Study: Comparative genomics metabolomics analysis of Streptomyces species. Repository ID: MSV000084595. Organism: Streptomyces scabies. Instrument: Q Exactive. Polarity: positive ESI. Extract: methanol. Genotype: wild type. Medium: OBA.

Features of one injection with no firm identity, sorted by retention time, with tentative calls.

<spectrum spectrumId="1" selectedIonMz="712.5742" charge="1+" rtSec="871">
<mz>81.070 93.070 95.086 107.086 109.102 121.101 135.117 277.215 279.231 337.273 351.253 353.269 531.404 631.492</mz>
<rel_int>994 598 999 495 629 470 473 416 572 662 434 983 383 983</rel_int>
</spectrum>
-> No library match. No confident formula. Small ions: 135.117 C10H15+, 121.101 C9H13+, 109.102 C8H13+, 107.086 C8H11+, 95.086 C7H11+, 93.070 C7H9+, 81.070 C6H9+.

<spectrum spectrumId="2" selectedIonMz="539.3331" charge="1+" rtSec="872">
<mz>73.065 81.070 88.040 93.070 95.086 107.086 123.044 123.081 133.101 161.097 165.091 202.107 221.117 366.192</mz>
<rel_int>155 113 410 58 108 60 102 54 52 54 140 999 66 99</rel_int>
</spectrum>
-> Tentative composition C31H48NaO6+. A better scan would help confirm this. Some main peaks are unassigned, so the spectrum may be mixed.

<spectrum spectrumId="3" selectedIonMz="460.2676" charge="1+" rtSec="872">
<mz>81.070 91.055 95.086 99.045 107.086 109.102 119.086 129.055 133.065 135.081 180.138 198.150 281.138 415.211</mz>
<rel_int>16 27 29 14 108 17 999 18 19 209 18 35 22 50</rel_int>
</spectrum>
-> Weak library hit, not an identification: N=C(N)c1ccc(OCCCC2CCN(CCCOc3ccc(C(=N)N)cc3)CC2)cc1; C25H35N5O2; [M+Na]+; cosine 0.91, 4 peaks. No confident formula. Small ions: 135.081 C9H11O+, 119.086 C9H11+, 107.086 C8H11+.

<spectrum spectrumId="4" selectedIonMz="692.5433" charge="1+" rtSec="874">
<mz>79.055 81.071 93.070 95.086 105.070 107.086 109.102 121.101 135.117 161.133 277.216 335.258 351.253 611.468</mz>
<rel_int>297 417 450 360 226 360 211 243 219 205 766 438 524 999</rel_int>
<annotation>"C6H7+" "C6H9+" "C7H9+" "C7H11+" "C8H9+" "C8H11+" "C8H13+" "C9H13+" "C10H15+" "C12H17+" "C18H29O2+" "C21H35O3+" "C21H35O4+" ""</annotation>
</spectrum>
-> Tentative composition C39H75NNaO7+. Another ion of the same compound would help confirm this. Estimated probability 0.83.

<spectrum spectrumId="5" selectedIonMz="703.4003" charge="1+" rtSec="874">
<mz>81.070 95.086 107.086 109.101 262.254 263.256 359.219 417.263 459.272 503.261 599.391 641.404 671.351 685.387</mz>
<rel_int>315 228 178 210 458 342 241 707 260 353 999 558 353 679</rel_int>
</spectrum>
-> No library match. No confident formula. Small ions: 109.101 C8H13+, 107.086 C8H11+, 95.086 C7H11+, 81.070 C6H9+.

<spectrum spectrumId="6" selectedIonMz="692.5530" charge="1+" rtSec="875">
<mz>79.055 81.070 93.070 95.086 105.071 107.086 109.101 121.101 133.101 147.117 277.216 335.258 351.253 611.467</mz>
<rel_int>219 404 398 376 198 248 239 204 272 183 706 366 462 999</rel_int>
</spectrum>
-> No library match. No confident formula. Small ions: 147.117 C11H15+, 133.101 C10H13+, 121.101 C9H13+, 109.101 C8H13+, 107.086 C8H11+, 95.086 C7H11+, 93.070 C7H9+, 81.070 C6H9+.

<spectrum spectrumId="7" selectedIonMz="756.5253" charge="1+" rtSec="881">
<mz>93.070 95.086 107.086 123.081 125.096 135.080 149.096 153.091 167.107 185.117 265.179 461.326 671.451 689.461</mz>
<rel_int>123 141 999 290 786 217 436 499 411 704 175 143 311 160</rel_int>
<annotation>"C7H9+" "C7H11+" "C8H11+" "C8H11O+" "C8H13O+" "C9H11O+" "C10H13O+" "C9H13O2+" "C10H15O2+" "C10H17O3+" "C16H25O3+" "C28H45O5+" "C40H63O8+ (CH11NO3 lost)" ""</annotation>
</spectrum>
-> Tentatively COCC1(O)OC(C2CC(C)C(C3(C)CCC(C4(C)CC(C)C5(OC(CC6CCC(C)C(C(C)C(=O)O)O6)CC(OC)C5C)O4)O3)O2)C(C)CC1C or a related isomer (C41H70O11, [M+NH4]+). Estimated probability 0.52.

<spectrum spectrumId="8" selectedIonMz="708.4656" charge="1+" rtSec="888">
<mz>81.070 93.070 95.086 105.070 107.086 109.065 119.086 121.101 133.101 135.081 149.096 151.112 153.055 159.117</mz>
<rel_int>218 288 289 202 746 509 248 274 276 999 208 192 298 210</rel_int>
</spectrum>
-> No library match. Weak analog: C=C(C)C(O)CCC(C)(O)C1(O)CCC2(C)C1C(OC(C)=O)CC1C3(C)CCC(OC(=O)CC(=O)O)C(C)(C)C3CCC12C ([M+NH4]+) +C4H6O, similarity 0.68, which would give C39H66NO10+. Tentative formulas, best first: C37H67NNaO10+ (100% of fragment height). Small ions: 159.117 C12H15+, 153.055 C8H9O3+, 151.112 C10H15O+, 149.096 C10H13O+, 135.081 C9H11O+, 133.101 C10H13+, 121.101 C9H13+, 119.086 C9H11+, 109.065 C7H9O+, 107.086 C8H11+, 105.070 C8H9+, 95.086 C7H11+, 93.070 C7H9+, 81.070 C6H9+.

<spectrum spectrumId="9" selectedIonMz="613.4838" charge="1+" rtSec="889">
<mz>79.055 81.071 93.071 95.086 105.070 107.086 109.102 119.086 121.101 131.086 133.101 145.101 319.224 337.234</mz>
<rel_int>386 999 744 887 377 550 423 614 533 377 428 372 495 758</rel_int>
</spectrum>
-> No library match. No confident formula. Small ions: 145.101 C11H13+, 133.101 C10H13+, 131.086 C10H11+, 121.101 C9H13+, 119.086 C9H11+, 109.102 C8H13+, 107.086 C8H11+, 105.070 C8H9+, 95.086 C7H11+.

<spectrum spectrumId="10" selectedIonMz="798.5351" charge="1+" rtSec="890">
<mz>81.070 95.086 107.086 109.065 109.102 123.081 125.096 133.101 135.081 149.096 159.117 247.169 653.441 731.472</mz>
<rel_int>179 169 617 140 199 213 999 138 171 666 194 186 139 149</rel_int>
<annotation>"C6H9+" "C7H11+" "C8H11+" "C7H9O+" "C8H13+" "C8H11O+" "C8H13O+" "C10H13+" "C9H11O+" "C10H13O+" "C12H15+" "C16H23O2+" "C40H61O7+" ""</annotation>
</spectrum>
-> Tentatively COC(=O)C(C)C1OC(CC2CC(OC)C(C)C3(O2)OC(C)(C2CCC(C)(C4OC(C5OC(O)(COC(C)=O)C(C)CC5C)CC4C)O2)CC3C)CCC1C or a related isomer (C43H72O12, [M+NH4]+). Estimated probability 0.51.
Structure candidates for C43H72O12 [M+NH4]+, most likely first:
  COC(=O)C(C)C1OC(CC2CC(OC)C(C)C3(O2)OC(C)(C2CCC(C)(C4OC(C5OC(O)(COC(C)=O)C(C)CC5C)CC4C)O2)CC3C)CCC1C: 0.27
  COC1CC(CC2CCC(C)C(C(C)C(=O)O)O2)OC2(OC(C)(C3CCC(C)(C4OC(C5OC(COC(C)=O)(OC)C(C)CC5C)CC4C)O3)CC2C)C1C (in silico): 0.03
  none of these: 0.70

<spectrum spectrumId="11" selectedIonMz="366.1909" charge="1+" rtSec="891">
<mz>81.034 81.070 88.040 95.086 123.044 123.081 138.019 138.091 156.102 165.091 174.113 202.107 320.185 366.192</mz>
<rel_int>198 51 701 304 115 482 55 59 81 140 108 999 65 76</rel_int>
<annotation>"C5H5O+" "C6H9+" "C3H6NO2+" "C7H11+" "C7H7O2+" "C8H11O+" "C6H4NO3+" "C8H12NO+" "C8H14NO2+" "C10H13O2+" "C8H16NO3+" "C9H16NO4+" "C18H26NO4+ (CH2O2 lost)" "C19H28NO6+ (precursor)"</annotation>
</spectrum>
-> [M+H]+ of C19H27NO6; best candidate, uncertain: Harzianic acid, CCCC=CC=CC(O)=C1C(=O)C(CC(O)(C(=O)O)C(C)C)N(C)C1=O. Estimated probability 0.54.
Structure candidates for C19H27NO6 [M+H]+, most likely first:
  Harzianic acid, CCCC=CC=CC(O)=C1C(=O)C(CC(O)(C(=O)O)C(C)C)N(C)C1=O: 0.54
  none of these: 0.46

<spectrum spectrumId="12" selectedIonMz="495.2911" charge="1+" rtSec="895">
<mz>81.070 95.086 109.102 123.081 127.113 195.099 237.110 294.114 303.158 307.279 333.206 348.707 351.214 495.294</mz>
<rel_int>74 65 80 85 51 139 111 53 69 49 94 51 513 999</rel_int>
<annotation>"C6H9+" "C7H11+" "C8H13+" "C8H11O+" "" "C9H16NaO3+" "C11H18NaO4+" "" "C16H24NaO4+" "" "" "" "C18H32NaO5+" "C25H44NaO8+ (precursor)"</annotation>
</spectrum>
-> Tentatively CCC(OC)C(C)C1OC1C(O)C(C)C=CC=C(C)C1OC(OC)C(OC)C(OC)C1OC or a related isomer (C25H44O8, [M+Na]+). A better scan would help confirm this. Estimated probability 0.54.
Structure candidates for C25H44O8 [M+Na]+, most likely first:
  CCC(OC)C(C)C1OC1C(O)C(C)C=CC=C(C)C1OC(OC)C(OC)C(OC)C1OC: 0.54
  none of these: 0.46

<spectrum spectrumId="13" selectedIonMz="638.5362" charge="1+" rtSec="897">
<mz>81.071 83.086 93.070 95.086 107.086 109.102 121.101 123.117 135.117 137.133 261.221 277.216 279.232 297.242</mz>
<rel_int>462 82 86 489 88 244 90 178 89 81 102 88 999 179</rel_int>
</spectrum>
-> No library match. No confident formula. Small ions: 137.133 C10H17+, 135.117 C10H15+, 123.117 C9H15+, 121.101 C9H13+, 109.102 C8H13+, 107.086 C8H11+, 95.086 C7H11+, 93.070 C7H9+.

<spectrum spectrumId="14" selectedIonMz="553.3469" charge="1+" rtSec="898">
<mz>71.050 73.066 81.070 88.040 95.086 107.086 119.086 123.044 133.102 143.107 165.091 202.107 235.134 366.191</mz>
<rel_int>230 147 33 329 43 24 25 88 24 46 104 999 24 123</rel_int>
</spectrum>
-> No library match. No confident formula. Small ions: 123.044 C7H7O2+, 88.040 C3H6NO2+.

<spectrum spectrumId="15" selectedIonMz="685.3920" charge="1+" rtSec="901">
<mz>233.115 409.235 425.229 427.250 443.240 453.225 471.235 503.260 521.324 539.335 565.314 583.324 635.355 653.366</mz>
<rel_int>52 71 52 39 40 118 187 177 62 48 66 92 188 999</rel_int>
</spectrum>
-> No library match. No confident formula. Precursor loses CH4O to 653.366.

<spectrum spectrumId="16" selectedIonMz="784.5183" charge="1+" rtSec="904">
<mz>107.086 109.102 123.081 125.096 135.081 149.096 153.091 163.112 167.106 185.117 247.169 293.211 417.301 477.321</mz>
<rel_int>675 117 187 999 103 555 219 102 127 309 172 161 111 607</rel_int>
<annotation>"C8H11+" "C8H13+" "C8H11O+" "C8H13O+" "C9H11O+" "C10H13O+" "C9H13O2+" "C11H15O+" "C10H15O2+" "C10H17O3+" "C16H23O2+" "C18H29O3+" "C26H41O4+" "C28H45O6+"</annotation>
</spectrum>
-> Tentatively COC1CC(CC2CCC(C)C(C(C)C(=O)O)O2)OC2(OC(C)(C3CCC(C)(C4OC(C5OC(O)(COC(C)=O)C(C)CC5C)CC4C)O3)CC2C)C1C or a related isomer (C42H70O12, [M+NH4]+). Estimated probability 0.52.
Structure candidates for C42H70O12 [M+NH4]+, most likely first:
  COC1CC(CC2CCC(C)C(C(C)C(=O)O)O2)OC2(OC(C)(C3CCC(C)(C4OC(C5OC(O)(COC(C)=O)C(C)CC5C)CC4C)O3)CC2C)C1C: 0.39
  none of these: 0.61

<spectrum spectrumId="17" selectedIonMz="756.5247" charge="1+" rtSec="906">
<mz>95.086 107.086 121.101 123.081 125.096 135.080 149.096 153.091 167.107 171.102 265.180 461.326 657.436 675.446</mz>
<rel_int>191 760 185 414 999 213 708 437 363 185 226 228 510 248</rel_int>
<annotation>"C7H11+" "C8H11+" "C9H13+" "C8H11O+" "C8H13O+" "C9H11O+" "C10H13O+" "C9H13O2+" "C10H15O2+" "C9H15O3+" "C16H25O3+" "C28H45O5+" "C39H61O8+ (C2H13NO3 lost)" "C39H63O9+ (C2H11NO2 lost)"</annotation>
</spectrum>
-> Tentatively COCC1(O)OC(C2CC(C)C(C3(C)CCC(C4(C)CC(C)C5(OC(CC6CCC(C)C(C(C)C(=O)O)O6)CC(OC)C5C)O4)O3)O2)C(C)CC1C or a related isomer (C41H70O11, [M+NH4]+). Estimated probability 0.52.

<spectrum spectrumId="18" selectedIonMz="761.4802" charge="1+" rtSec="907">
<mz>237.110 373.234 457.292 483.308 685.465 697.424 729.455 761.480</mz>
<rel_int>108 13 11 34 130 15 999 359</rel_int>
<annotation>"C11H18NaO4+" "" "" "" "C39H66NaO8+ (C2H4O3 lost)" "" "C40H66NaO10+ (CH4O lost)" "C41H70NaO11+ (precursor)"</annotation>
</spectrum>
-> Tentatively COC1CC(CC2CCC(C)C(C(C)C(=O)O)O2)OC2(OC(C)(C3CCC(C)(C4OC(C5OC(CO)(OC)C(C)CC5C)CC4C)O3)CC2C)C1C or a related isomer (C41H70O11, [M+Na]+). Estimated probability 0.51.
Structure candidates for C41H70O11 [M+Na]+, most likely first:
  COC1CC(CC2CCC(C)C(C(C)C(=O)O)O2)OC2(OC(C)(C3CCC(C)(C4OC(C5OC(CO)(OC)C(C)CC5C)CC4C)O3)CC2C)C1C: 0.09
  COC1CC(CC2CCC(C)C(C(C)C(=O)O)O2)OC2(OC(C)(C3CCC(C)(C4OC(C5OC(OC)(OC)C(C)CC5C)CC4C)O3)CC2C)C1C (in silico): 0.04
  none of these: 0.87

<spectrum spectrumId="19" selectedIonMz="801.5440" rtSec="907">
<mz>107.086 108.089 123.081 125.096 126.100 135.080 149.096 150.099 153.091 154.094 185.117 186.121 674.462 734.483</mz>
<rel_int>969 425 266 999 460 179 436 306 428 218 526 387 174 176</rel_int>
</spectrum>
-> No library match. No confident formula. Small ions: 149.096 C10H13O+, 135.080 C9H11O+, 125.096 C8H13O+, 123.081 C8H11O+, 107.086 C8H11+.

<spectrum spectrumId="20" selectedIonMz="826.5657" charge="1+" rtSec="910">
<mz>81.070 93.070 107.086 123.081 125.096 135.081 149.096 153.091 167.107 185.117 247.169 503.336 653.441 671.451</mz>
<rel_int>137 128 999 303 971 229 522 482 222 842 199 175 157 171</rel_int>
<annotation>"C6H9+" "C7H9+" "C8H11+" "C8H11O+" "C8H13O+" "C9H11O+" "C10H13O+" "C9H13O2+" "C10H15O2+" "C10H17O3+" "C16H23O2+" "" "" ""</annotation>
</spectrum>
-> Tentatively COC1CC(CC2CCC(C)C(C(C)C(=O)O)O2)OC2(OC(C)(C3CCC(C)(C4OC(C5OC(COC(=O)C(C)C)(OC)C(C)CC5C)CC4C)O3)CC2C)C1C or a related isomer (C45H76O12, [M+NH4]+). Estimated probability 0.51.
Structure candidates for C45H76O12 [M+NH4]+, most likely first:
  COC1CC(CC2CCC(C)C(C(C)C(=O)O)O2)OC2(OC(C)(C3CCC(C)(C4OC(C5OC(COC(=O)C(C)C)(OC)C(C)CC5C)CC4C)O3)CC2C)C1C: 0.18
  COC(=O)C(C)C1OC(CC2CC(OC)C(C)C3(O2)OC(C)(C2CCC(C)(C4OC(C5OC(O)(COC(=O)C(C)C)C(C)CC5C)CC4C)O2)CC3C)CCC1C (in silico): 0.03
  none of these: 0.79

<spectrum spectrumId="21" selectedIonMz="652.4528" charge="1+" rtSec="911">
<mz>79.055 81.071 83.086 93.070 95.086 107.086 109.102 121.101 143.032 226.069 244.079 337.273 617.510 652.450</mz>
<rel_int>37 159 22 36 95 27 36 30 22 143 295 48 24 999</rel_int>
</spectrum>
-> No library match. No confident formula. Small ions: 121.101 C9H13+, 109.102 C8H13+, 107.086 C8H11+, 95.086 C7H11+, 93.070 C7H9+, 83.086 C6H11+, 79.055 C6H7+.

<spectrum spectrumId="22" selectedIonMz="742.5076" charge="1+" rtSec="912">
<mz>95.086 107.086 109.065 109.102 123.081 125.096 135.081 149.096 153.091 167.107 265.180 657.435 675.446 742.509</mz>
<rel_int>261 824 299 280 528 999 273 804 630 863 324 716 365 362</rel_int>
<annotation>"C7H11+" "C8H11+" "C7H9O+" "C8H13+" "C8H11O+" "C8H13O+" "C9H11O+" "C10H13O+" "C9H13O2+" "C10H15O2+" "C16H25O3+" "" "C39H63O9+ (CH9NO2 lost)" "C40H72NO11+ (precursor)"</annotation>
</spectrum>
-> [M+NH4]+ of C40H68O11; best candidate, uncertain: Nigericin, COC1CC(CC2CCC(C)C(C(C)C(=O)O)O2)OC2(OC(C)(C3CCC(C)(C4OC(C5OC(O)(CO)C(C)CC5C)CC4C)O3)CC2C)C1C. Estimated probability 0.53.
Structure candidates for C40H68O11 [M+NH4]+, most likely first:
  Nigericin, COC1CC(CC2CCC(C)C(C(C)C(=O)O)O2)OC2(OC(C)(C3CCC(C)(C4OC(C5OC(O)(CO)C(C)CC5C)CC4C)O3)CC2C)C1C: 0.53
  Abierixin, COC1CC(CC(O)CCC(C)C=C(C)C(=O)O)OC2(OC(C)(C3CCC(C)(C4OC(C5OC(O)(CO)C(C)CC5C)CC4C)O3)CC2C)C1C: 0.12
  CC1CC(C)C(O)(CO)OC1C1CC(C)C(C2(C)CCC(C3(C)CC(C)C4(OC(CC5CCC(C)C(C(C)C(=O)O)O5)CC(CO)C4C)O3)O2)O1: 0.04
  none of these: 0.31

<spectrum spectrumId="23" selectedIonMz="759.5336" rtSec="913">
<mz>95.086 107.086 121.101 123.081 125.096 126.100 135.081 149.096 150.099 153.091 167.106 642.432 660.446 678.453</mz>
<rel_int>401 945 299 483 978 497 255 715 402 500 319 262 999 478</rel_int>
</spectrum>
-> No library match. No confident formula. Small ions: 149.096 C10H13O+, 135.081 C9H11O+, 125.096 C8H13O+, 123.081 C8H11O+, 121.101 C9H13+, 107.086 C8H11+, 95.086 C7H11+.

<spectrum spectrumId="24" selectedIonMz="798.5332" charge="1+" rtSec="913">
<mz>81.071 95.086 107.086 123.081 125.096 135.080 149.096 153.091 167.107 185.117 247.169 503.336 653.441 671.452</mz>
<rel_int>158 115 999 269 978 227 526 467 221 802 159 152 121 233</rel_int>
<annotation>"C6H9+" "C7H11+" "C8H11+" "C8H11O+" "C8H13O+" "C9H11O+" "C10H13O+" "C9H13O2+" "C10H15O2+" "C10H17O3+" "C16H23O2+" "C30H47O6+" "C40H61O7+" "C40H63O8+"</annotation>
</spectrum>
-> Tentatively COC(=O)C(C)C1OC(CC2CC(OC)C(C)C3(O2)OC(C)(C2CCC(C)(C4OC(C5OC(O)(COC(C)=O)C(C)CC5C)CC4C)O2)CC3C)CCC1C or a related isomer (C43H72O12, [M+NH4]+). Estimated probability 0.52.
Structure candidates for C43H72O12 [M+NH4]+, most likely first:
  COC(=O)C(C)C1OC(CC2CC(OC)C(C)C3(O2)OC(C)(C2CCC(C)(C4OC(C5OC(O)(COC(C)=O)C(C)CC5C)CC4C)O2)CC3C)CCC1C: 0.27
  COC1CC(CC2CCC(C)C(C(C)C(=O)O)O2)OC2(OC(C)(C3CCC(C)(C4OC(C5OC(COC(C)=O)(OC)C(C)CC5C)CC4C)O3)CC2C)C1C (in silico): 0.03
  none of these: 0.70

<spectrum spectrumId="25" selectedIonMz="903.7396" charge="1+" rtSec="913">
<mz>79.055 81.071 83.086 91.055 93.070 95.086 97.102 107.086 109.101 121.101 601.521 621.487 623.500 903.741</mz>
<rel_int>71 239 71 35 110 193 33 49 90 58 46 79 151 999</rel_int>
<annotation>"C6H7+" "C6H9+" "C6H11+" "C7H7+" "C7H9+" "C7H11+" "C7H13+" "C8H11+" "C8H13+" "C9H13+" "C39H69O4+" "C39H66NaO4+" "" "C57H100NaO6+ (precursor)"</annotation>
</spectrum>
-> Likely formula C57H100O6 ([M+Na]+, ion C57H100NaO6+). Likely class: Glycerolipids. Estimated probability 0.88.

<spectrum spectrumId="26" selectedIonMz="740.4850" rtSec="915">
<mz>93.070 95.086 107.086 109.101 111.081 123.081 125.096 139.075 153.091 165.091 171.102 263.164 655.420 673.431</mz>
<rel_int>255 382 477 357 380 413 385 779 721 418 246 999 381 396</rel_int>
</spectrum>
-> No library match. Tentative formulas, best first: C40H71NO9P+ (100% of fragment height). If right, neutral C40H70NO9P, [M+H]+. Assuming C40H71NO9P+: main product ions: 263.164 C16H23O3+, 171.102 C9H15O3+, 165.091 C10H13O2+, 153.091 C9H13O2+, 139.075 C8H11O2+, 125.096 C8H13O+, 123.081 C8H11O+, 111.081 C7H11O+, 109.101 C8H13+, 107.086 C8H11+, 95.086 C7H11+, 93.070 C7H9+.

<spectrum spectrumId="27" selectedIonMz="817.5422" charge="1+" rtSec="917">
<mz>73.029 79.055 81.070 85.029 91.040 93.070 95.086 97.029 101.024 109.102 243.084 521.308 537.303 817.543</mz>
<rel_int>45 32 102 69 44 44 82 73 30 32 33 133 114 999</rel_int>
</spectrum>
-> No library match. No confident formula. Small ions: 109.102 C8H13+, 101.024 C4H5O3+, 97.029 C5H5O2+, 95.086 C7H11+, 93.070 C7H9+, 91.040 C3H7O3+, 85.029 C4H5O2+, 81.070 C6H9+.

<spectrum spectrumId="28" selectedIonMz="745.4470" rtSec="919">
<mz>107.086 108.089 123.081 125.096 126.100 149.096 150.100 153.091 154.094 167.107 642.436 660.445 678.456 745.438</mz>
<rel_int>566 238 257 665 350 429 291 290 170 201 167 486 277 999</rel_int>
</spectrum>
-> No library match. No confident formula. Small ions: 167.107 C10H15O2+, 149.096 C10H13O+, 125.096 C8H13O+, 123.081 C8H11O+, 107.086 C8H11+.

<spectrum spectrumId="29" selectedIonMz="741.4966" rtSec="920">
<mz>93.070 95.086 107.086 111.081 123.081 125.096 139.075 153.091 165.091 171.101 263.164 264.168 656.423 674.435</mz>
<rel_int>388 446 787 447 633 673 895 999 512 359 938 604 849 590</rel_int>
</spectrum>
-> Likely formula C40H66O11 ([M+NH4]+, ion C40H70NO11+). The selected precursor is its M+1 isotope peak. Estimated probability 0.76.
